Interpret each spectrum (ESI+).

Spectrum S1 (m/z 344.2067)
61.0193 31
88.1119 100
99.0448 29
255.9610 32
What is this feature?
Tentative composition C17H30NO6+. This ion alone may not settle the call. The spectrum may be mixed. Eluted at 5.3 min. Energy setting: 30.
Peak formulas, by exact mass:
88.1119 = C5H14N+
99.0448 = C5H7O2+

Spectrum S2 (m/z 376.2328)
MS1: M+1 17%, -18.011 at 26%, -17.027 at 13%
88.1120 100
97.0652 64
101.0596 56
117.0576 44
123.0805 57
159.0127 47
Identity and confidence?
Tentative composition C18H34NO7+. This scan alone may not settle the call. Eluted at 5.3 min. Energy setting: 30.
Peak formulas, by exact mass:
88.1120 = C5H14N+
97.0652 = C6H9O+
101.0596 = C5H9O2+
117.0576 = C8H7N+•
123.0805 = C8H11O+

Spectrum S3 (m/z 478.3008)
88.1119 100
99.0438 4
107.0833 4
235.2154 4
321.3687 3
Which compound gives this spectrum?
Small ions: 88.1119 C5H14N+. Candidate ion formulas, none certain: C23H44NO9+, score 0.53. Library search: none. The spectrum may be mixed. Eluted at 5.3 min. Energy setting: 30.

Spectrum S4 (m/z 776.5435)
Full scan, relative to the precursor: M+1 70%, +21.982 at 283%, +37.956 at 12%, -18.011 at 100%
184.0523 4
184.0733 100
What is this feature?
Tentatively the lipid PS 35:1 (C41H78NO10P, [M+H]+). Eluted at 5.3 min. Energy setting: 30.
Peak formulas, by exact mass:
184.0733 = C5H15NO4P+

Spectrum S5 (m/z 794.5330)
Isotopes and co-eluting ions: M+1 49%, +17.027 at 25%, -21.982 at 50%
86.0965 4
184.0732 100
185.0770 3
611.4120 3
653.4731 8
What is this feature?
Probably PC 36:6;O, C44H76NO9P, as [M+H]+. Eluted at 5.3 min. Energy setting: 30.
Peak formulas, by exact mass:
86.0965 = C5H12N+
184.0732 = C5H15NO4P+
653.4731 = C34H70O9P+

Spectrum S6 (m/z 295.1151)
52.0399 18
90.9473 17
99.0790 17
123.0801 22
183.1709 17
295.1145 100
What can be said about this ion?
Tentative composition C13H20NaO6+. This ion alone may not settle the call. The spectrum may be mixed. Eluted at 5.3 min. Energy setting: 30.

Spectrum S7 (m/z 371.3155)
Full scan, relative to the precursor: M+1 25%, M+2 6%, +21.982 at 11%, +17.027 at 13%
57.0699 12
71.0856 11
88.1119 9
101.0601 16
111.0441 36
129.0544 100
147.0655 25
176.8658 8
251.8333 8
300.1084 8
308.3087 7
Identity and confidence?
Likely Di(2-ethylhexyl) adipate, CCCCC(CC)COC(=O)CCCCC(=O)OCC(CC)CCCC (C22H42O4, [M+H]+). Class: Fatty Acyls. Eluted at 5.3 min. Energy setting: 30.
Peak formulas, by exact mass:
57.0699 = C4H9+ (piece *CCCC)
71.0856 = C5H11+
101.0601 = C5H9O2+
111.0441 = C6H7O2+
129.0544 = C6H9O3+
147.0655 = C6H11O4+
Chance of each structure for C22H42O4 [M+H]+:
Di(2-ethylhexyl) adipate, CCCCC(CC)COC(=O)CCCCC(=O)OCC(CC)CCCC: 0.87
none of these: 0.13

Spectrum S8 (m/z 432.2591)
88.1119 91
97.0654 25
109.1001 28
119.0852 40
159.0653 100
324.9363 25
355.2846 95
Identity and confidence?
Small ions: 159.0653 C7H11O4+, 119.0852 C9H11+, 88.1119 C5H14N+. Formula: undetermined. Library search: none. The spectrum may be mixed. Eluted at 5.3 min. Energy setting: 30.

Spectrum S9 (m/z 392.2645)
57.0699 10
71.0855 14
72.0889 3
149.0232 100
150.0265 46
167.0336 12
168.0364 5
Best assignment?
Tentative composition C19H38NO7+. This ion alone may not settle the call. The spectrum may be mixed. Eluted at 5.3 min. Energy setting: 30.
Peak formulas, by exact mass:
57.0699 = C4H9+
71.0855 = C5H11+
149.0232 = C8H5O3+
167.0336 = C8H7O4+

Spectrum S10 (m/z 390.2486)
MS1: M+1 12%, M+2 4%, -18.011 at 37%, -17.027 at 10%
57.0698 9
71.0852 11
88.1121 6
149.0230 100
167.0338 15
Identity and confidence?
Small ions: 88.1121 C5H14N+, 71.0852 C5H11+, 57.0698 C4H9+. Formula: undetermined. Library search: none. Eluted at 5.3 min. Energy setting: 30.

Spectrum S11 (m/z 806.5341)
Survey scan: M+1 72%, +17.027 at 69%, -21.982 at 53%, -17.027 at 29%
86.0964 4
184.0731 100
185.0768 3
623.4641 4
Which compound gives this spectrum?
Tentative composition C45H77NO9P+. Eluted at 5.3 min. Energy setting: 30.
Peak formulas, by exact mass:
86.0964 = C5H12N+
184.0731 = C5H15NO4P+

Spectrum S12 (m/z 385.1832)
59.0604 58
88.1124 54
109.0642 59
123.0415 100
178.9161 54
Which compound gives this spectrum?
Tentative composition C17H30NaO8+. This ion alone may not settle the call. The spectrum may be mixed. Eluted at 5.3 min. Energy setting: 30.

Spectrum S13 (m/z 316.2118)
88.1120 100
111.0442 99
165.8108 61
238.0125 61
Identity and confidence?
Tentative composition C16H30NO5+. The spectrum may be mixed. Eluted at 5.3 min. Energy setting: 30.
Peak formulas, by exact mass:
88.1120 = C5H14N+
111.0442 = C6H7O2+

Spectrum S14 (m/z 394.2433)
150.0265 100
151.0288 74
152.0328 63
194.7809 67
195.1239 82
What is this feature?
Tentative composition C18H36NO8+. This ion alone may not settle the call. Some main peaks are unassigned, so the spectrum may be mixed. The spectrum may be mixed. Eluted at 5.3 min. Energy setting: 30.

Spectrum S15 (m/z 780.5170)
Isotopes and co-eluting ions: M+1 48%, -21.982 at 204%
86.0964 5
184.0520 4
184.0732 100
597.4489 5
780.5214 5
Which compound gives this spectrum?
Tentative composition C43H75NO9P+. Eluted at 5.3 min. Energy setting: 30.
Peak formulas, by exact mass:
86.0964 = C5H12N+
184.0732 = C5H15NO4P+
780.5214 = C43H75NO9P+ precursor

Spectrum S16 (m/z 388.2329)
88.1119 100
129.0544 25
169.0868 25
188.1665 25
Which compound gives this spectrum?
Tentative composition C19H34NO7+. This scan alone may not settle the call. The spectrum may be mixed. Eluted at 5.3 min. Energy setting: 30.
Peak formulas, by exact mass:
88.1119 = C5H14N+
129.0544 = C6H9O3+

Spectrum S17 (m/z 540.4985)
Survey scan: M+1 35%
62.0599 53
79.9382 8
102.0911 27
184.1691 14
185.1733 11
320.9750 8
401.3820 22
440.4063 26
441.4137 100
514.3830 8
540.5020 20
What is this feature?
Tentative composition C33H66NO4+. This scan alone may not settle the call. Eluted at 5.3 min. Energy setting: 30.

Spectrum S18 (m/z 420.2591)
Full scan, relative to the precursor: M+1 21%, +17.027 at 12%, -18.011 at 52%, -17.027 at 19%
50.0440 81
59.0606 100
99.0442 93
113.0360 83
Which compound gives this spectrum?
Tentative composition C20H38NO8+. This scan alone may not settle the call. Some main peaks are unassigned, so the spectrum may be mixed. Eluted at 5.3 min. Energy setting: 30.

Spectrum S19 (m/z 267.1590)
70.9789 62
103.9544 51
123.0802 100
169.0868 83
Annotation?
Tentative composition C15H23O4+. The spectrum may be mixed. Eluted at 5.3 min. Energy setting: 30.

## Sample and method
Organism: Caenorhabditis elegans
Mass spectrometer: Thermo Orbitrap ID-X Tribrid
Time: day 1 adult
Medium: NGM plates with OP50, 51 mM NaCl
Genotype: wild type
Method: positive mode lipidomics, C18
Material: whole worms (day 1 adults)
This injection: sample source: C.Elegans tissue
Title: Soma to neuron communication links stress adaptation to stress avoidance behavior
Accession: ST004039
